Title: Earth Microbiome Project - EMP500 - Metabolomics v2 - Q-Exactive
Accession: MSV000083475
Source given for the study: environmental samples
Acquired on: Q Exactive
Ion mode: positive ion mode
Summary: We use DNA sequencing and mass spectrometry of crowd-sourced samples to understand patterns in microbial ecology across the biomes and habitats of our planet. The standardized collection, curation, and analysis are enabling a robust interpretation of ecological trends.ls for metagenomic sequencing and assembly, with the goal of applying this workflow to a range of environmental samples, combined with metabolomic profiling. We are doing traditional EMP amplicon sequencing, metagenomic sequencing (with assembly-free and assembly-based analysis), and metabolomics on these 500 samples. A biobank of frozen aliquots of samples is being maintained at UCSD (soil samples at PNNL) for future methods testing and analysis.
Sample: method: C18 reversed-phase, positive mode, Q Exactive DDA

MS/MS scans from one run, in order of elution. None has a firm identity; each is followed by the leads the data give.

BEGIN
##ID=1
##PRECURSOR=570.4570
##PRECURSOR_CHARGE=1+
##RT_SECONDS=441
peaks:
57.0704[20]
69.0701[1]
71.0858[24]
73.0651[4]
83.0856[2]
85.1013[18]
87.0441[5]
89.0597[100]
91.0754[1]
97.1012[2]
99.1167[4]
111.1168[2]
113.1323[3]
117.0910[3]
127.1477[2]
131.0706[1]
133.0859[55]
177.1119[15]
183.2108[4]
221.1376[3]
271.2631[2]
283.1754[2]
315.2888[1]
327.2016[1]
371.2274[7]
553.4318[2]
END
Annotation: Tentatively CCCCCCCCCCCCCOCCOCCOCCOCCOCCOCCOCCOCCO or a related isomer (C29H60O9, [M+NH4]+). Likely class: Organooxygen compounds.
Structure candidates for C29H60O9 [M+NH4]+, most likely first: 41% CCCCCCCCCCCCCOCCOCCOCCOCCOCCOCCOCCOCCO | 10% CC(C)CCCCCCCCCCOCCOCCOCCOCCOCCOCCOCCOCCO | 49% other
Peak formulas, by exact mass: 57.0704 = C4H9+ | 71.0858 = C5H11+ | 73.0651 = C4H9O+ | 85.1013 = C6H13+ | 87.0441 = C4H7O2+ | 89.0597 = C4H9O2+ | 133.0859 = C6H13O3+ | 177.1119 = C8H17O4+ | 371.2274 = C16H35O9+

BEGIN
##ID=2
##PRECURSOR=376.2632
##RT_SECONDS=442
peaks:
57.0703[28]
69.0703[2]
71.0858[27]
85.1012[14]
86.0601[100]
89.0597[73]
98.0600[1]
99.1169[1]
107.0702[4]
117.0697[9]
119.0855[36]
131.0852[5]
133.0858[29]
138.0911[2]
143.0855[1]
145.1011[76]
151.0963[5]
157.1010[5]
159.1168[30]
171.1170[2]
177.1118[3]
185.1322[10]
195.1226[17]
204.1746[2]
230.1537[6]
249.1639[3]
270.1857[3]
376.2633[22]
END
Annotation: Small ions: 159.1168 C12H15+, 157.1010 C12H13+, 151.0963 C6H15O4+, 145.1011 C11H13+, 133.0858 C6H13O3+, 131.0852 C10H11+, 119.0855 C9H11+, 117.0697 C9H9+, 89.0597 C4H9O2+, 86.0601 C4H8NO+, 85.1012 C6H13+, 71.0858 C5H11+, 57.0703 C4H9+. Formula: undetermined. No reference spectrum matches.

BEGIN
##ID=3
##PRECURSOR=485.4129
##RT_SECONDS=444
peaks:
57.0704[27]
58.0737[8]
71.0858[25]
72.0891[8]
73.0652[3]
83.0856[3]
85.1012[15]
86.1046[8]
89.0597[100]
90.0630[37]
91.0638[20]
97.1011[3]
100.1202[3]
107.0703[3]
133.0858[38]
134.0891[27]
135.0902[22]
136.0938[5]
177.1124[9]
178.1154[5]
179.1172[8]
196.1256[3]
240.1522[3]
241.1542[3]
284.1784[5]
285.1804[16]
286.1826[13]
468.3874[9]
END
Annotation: Small ions: 133.0858 C6H13O3+, 89.0597 C4H9O2+, 85.1012 C6H13+, 71.0858 C5H11+, 57.0704 C4H9+. Formula: undetermined. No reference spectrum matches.

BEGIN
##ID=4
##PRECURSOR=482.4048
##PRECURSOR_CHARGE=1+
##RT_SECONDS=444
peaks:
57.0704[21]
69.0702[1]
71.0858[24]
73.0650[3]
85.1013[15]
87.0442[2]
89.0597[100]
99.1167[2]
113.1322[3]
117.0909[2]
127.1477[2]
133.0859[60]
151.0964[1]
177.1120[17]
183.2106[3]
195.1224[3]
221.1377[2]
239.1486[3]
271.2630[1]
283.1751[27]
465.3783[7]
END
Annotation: Ion C25H56NO7+, likely [M+NH4]+ of C25H52O7; structure open. Likely class: Organooxygen compounds.
Structure candidates for C25H52O7 [M+NH4]+, most likely first: 28% CCCCCCCCCCCCCOCCOCCOCCOCCOCCOCCO | 6% CCCCCCCCCCCC(C)OCCOCCOCCOCCOCCOCCO (in silico) | 66% other
Peak formulas, by exact mass: 57.0704 = C4H9+ | 71.0858 = C5H11+ | 85.1013 = C6H13+ | 283.1751 = C12H27O7+ | 465.3783 = C25H53O7+

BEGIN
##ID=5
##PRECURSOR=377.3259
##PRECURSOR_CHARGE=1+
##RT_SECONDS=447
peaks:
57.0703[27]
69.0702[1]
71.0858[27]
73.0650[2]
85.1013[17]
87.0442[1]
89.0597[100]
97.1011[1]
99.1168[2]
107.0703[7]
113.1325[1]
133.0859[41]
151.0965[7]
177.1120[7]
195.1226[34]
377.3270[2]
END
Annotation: Tentatively 2-[2-[2-(2-tridecoxyethoxy)ethoxy]ethoxy]ethanol, CCCCCCCCCCCCCOCCOCCOCCOCCO or a related isomer (C21H44O5, [M+H]+). Likely class: Organooxygen compounds.
Structure candidates for C21H44O5 [M+H]+, most likely first: 58% 2-[2-[2-(2-tridecoxyethoxy)ethoxy]ethoxy]ethanol, CCCCCCCCCCCCCOCCOCCOCCOCCO | 42% other
Peak formulas, by exact mass: 57.0703 = C4H9+ | 71.0858 = C5H11+ | 85.1013 = C6H13+ | 107.0703 = C4H11O3+ | 151.0965 = C6H15O4+ | 195.1226 = C8H19O5+ | 377.3270 = C21H45O5+ precursor

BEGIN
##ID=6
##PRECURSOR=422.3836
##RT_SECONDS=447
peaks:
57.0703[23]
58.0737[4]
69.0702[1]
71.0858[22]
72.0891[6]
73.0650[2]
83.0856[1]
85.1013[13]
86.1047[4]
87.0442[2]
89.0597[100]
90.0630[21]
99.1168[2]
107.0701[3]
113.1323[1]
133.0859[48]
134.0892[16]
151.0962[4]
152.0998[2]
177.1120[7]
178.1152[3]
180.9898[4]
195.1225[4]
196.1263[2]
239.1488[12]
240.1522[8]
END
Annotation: Tentatively 2-[2-[2-(2-pentadecoxyethoxy)ethoxy]ethoxy]ethanol, CCCCCCCCCCCCCCCOCCOCCOCCOCCO or a related isomer (C23H48O5, [M+NH4]+). Likely class: Organooxygen compounds.
Structure candidates for C23H48O5 [M+NH4]+, most likely first: 60% 2-[2-[2-(2-pentadecoxyethoxy)ethoxy]ethoxy]ethanol, CCCCCCCCCCCCCCCOCCOCCOCCOCCO | 40% other
Peak formulas, by exact mass: 57.0703 = C4H9+ | 71.0858 = C5H11+ | 85.1013 = C6H13+ | 195.1225 = C8H19O5+

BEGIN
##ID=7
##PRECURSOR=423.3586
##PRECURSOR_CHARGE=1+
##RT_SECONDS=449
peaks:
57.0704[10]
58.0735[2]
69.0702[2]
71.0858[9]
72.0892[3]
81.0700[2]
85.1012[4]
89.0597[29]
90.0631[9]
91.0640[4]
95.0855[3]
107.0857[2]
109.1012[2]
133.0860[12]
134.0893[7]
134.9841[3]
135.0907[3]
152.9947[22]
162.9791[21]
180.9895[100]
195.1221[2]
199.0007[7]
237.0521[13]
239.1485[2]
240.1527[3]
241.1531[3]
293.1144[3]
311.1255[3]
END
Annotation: Best ion formula, uncertain: C23H49O6+. What was isolated is the M+2 isotope of that ion.

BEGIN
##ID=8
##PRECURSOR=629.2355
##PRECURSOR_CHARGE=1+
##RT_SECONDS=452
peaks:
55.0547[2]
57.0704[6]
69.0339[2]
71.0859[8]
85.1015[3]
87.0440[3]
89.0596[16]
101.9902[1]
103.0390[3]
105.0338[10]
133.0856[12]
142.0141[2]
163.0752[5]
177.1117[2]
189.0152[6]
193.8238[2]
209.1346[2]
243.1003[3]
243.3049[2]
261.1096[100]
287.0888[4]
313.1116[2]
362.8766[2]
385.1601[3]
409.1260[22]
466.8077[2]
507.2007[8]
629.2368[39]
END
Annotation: Ion C34H38NaO10+, likely [M+Na]+ of C34H38O10; structure open.
Peak formulas, by exact mass: 57.0704 = C4H9+ | 71.0859 = C5H11+ | 105.0338 = C7H5O+ | 163.0752 = C10H11O2+ | 189.0152 = C8H6NaO4+ | 261.1096 = C13H18NaO4+ | 409.1260 = C21H22NaO7+ | 507.2007 = C29H31O8+ | 629.2368 = C34H38NaO10+ precursor

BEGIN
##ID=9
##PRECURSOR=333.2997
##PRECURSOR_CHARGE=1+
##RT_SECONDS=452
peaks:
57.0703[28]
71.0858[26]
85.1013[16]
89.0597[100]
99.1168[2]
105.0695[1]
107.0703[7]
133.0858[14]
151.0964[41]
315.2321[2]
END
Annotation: Tentatively 2-[2-(2-tridecoxyethoxy)ethoxy]ethanol, CCCCCCCCCCCCCOCCOCCOCCO or a related isomer (C19H40O4, [M+H]+). Likely class: Organooxygen compounds.
Structure candidates for C19H40O4 [M+H]+, most likely first: 65% 2-[2-(2-tridecoxyethoxy)ethoxy]ethanol, CCCCCCCCCCCCCOCCOCCOCCO | 4% 2-[2-[2-(11-methyldodecoxy)ethoxy]ethoxy]ethanol, CC(C)CCCCCCCCCCOCCOCCOCCO | 31% other
Peak formulas, by exact mass: 57.0703 = C4H9+ | 71.0858 = C5H11+ | 85.1013 = C6H13+ | 107.0703 = C4H11O3+ | 151.0964 = C6H15O4+

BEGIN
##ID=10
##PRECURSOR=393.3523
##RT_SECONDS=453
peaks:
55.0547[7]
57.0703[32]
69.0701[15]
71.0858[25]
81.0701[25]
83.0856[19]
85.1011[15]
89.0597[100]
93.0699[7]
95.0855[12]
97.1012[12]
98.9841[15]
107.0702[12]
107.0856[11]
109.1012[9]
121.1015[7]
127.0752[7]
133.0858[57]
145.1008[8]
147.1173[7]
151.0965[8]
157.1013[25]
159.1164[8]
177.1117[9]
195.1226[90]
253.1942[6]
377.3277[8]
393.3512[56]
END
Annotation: Best ion formula, uncertain: C29H45+. A better scan would help confirm this. Some main peaks are unassigned, so the spectrum may be mixed.

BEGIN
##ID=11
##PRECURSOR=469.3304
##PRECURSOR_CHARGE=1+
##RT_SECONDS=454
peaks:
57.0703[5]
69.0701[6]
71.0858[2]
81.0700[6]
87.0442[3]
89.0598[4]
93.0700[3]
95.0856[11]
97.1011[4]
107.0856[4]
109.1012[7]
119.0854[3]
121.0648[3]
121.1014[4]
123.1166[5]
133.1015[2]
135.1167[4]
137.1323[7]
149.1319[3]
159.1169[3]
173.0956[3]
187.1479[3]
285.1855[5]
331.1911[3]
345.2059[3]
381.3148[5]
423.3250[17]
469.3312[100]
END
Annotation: Best ion formula, uncertain: C30H45O4+. A better scan would help confirm this.
Peak formulas, by exact mass: 57.0703 = C4H9+ | 69.0701 = C5H9+ | 71.0858 = C5H11+ | 81.0700 = C6H9+ | 87.0442 = C4H7O2+ | 93.0700 = C7H9+ | 95.0856 = C7H11+ | 97.1011 = C7H13+ | 107.0856 = C8H11+ | 109.1012 = C8H13+ | 119.0854 = C9H11+ | 121.0648 = C8H9O+ | 121.1014 = C9H13+ | 123.1166 = C9H15+ | 133.1015 = C10H13+ | 135.1167 = C10H15+ | 137.1323 = C10H17+ | 149.1319 = C11H17+ | 159.1169 = C12H15+ | 173.0956 = C12H13O+ | 187.1479 = C14H19+ | 285.1855 = C19H25O2+ | 331.1911 = C20H27O4+ | 345.2059 = C21H29O4+ | 381.3148 = C27H41O+ | 423.3250 = C29H43O2+ | 469.3312 = C30H45O4+ precursor

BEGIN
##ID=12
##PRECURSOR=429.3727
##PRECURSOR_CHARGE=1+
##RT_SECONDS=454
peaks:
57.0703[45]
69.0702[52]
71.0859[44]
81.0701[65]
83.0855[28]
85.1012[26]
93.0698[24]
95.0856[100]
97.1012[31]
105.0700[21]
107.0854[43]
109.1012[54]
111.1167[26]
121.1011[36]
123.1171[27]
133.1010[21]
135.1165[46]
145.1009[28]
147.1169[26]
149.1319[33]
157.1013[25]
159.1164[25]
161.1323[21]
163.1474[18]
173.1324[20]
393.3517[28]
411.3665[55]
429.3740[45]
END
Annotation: Tentatively CCC(CCC(C)C1CCC2C3C(=O)C=C4CC(O)CCC4(C)C3CCC12C)C(C)C or a related isomer (C29H48O2, [M+H]+). Likely class: Steroids and steroid derivatives.
Structure candidates for C29H48O2 [M+H]+, most likely first: 28% CCC(CCC(C)C1CCC2C3C(=O)C=C4CC(O)CCC4(C)C3CCC12C)C(C)C | 8% Stigmastane-3,6-dione, CCC(CCC(C)C1CCC2C3CC(=O)C4CC(=O)CCC4(C)C3CCC12C)C(C)C | 4% CCC(CCC(C)C1CCC2C3C(C=O)=C4CC(O)CCC4(C)C3CCC12C)C(C)C | 3% CCC(CCC(C)C1CCC2C3C(=O)C(=O)C4CCCCC4(C)C3CCC12C)C(C)C | 57% other
Peak formulas, by exact mass: 57.0703 = C4H9+ | 69.0702 = C5H9+ | 71.0859 = C5H11+ | 81.0701 = C6H9+ | 83.0855 = C6H11+ | 85.1012 = C6H13+ | 93.0698 = C7H9+ | 95.0856 = C7H11+ | 97.1012 = C7H13+ | 105.0700 = C8H9+ | 107.0854 = C8H11+ | 109.1012 = C8H13+ | 111.1167 = C8H15+ | 121.1011 = C9H13+ | 123.1171 = C9H15+ | 133.1010 = C10H13+ | 135.1165 = C10H15+ | 145.1009 = C11H13+ | 147.1169 = C11H15+ | 149.1319 = C11H17+ | 157.1013 = C12H13+ | 159.1164 = C12H15+ | 161.1323 = C12H17+ | 163.1474 = C12H19+ | 173.1324 = C13H17+ | 393.3517 = C29H45+ | 429.3740 = C29H49O2+ precursor

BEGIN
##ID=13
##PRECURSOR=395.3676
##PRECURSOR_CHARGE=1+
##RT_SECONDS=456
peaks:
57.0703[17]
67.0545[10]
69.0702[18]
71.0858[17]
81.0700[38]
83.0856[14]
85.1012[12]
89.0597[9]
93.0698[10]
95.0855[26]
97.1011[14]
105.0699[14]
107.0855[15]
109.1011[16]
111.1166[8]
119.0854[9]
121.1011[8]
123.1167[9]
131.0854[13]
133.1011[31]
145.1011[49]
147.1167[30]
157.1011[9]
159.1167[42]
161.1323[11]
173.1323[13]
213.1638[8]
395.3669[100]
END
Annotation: Ion C29H47+, likely [M+H-2H2O]+ of C29H50O2; structure open. Likely class: Steroids and steroid derivatives.
Peak formulas, by exact mass: 57.0703 = C4H9+ | 67.0545 = C5H7+ | 69.0702 = C5H9+ | 71.0858 = C5H11+ | 81.0700 = C6H9+ | 83.0856 = C6H11+ | 85.1012 = C6H13+ | 93.0698 = C7H9+ | 95.0855 = C7H11+ | 97.1011 = C7H13+ | 105.0699 = C8H9+ | 107.0855 = C8H11+ | 109.1011 = C8H13+ | 111.1166 = C8H15+ | 119.0854 = C9H11+ | 121.1011 = C9H13+ | 123.1167 = C9H15+ | 131.0854 = C10H11+ | 133.1011 = C10H13+ | 145.1011 = C11H13+ | 147.1167 = C11H15+ | 157.1011 = C12H13+ | 159.1167 = C12H15+ | 161.1323 = C12H17+ | 173.1323 = C13H17+ | 213.1638 = C16H21+ | 395.3669 = C29H47+ precursor

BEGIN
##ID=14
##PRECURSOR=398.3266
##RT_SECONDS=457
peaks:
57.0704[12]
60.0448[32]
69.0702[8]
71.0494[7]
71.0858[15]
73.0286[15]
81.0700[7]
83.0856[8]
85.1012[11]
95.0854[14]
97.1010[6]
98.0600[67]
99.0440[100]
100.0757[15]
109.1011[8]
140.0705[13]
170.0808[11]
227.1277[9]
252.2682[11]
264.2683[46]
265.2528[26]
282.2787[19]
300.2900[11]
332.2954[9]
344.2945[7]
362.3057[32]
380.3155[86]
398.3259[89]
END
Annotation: Best ion formula, uncertain: C23H44NO4+.
Peak formulas, by exact mass: 57.0704 = C4H9+ | 60.0448 = C2H6NO+ | 69.0702 = C5H9+ | 71.0494 = C4H7O+ | 71.0858 = C5H11+ | 73.0286 = C3H5O2+ | 81.0700 = C6H9+ | 83.0856 = C6H11+ | 85.1012 = C6H13+ | 95.0854 = C7H11+ | 97.1010 = C7H13+ | 98.0600 = C5H8NO+ | 99.0440 = C5H7O2+ | 100.0757 = C5H10NO+ | 109.1011 = C8H13+ | 140.0705 = C7H10NO2+ | 170.0808 = C8H12NO3+ | 227.1277 = C12H19O4+ | 252.2682 = C17H34N+ | 264.2683 = C18H34N+ | 265.2528 = C18H33O+ | 282.2787 = C18H36NO+ | 300.2900 = C18H38NO2+ | 332.2954 = C22H38NO+ | 344.2945 = C23H38NO+ | 362.3057 = C23H40NO2+ | 380.3155 = C23H42NO3+ | 398.3259 = C23H44NO4+ precursor

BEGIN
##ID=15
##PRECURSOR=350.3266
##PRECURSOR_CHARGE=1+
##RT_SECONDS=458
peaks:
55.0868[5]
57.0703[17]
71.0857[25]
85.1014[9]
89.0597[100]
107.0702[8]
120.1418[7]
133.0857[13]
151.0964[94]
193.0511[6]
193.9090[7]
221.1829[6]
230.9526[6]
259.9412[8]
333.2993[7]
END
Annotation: Tentatively 2-[2-(2-tridecoxyethoxy)ethoxy]ethanol, CCCCCCCCCCCCCOCCOCCOCCO or a related isomer (C19H40O4, [M+NH4]+). Likely class: Organooxygen compounds.
Structure candidates for C19H40O4 [M+NH4]+, most likely first: 57% 2-[2-(2-tridecoxyethoxy)ethoxy]ethanol, CCCCCCCCCCCCCOCCOCCOCCO | 7% 2-[2-[2-(11-methyldodecoxy)ethoxy]ethoxy]ethanol, CC(C)CCCCCCCCCCOCCOCCOCCO | 36% other
Peak formulas, by exact mass: 57.0703 = C4H9+ | 71.0857 = C5H11+ | 85.1014 = C6H13+ | 107.0702 = C4H11O3+ | 151.0964 = C6H15O4+ | 333.2993 = C19H41O4+
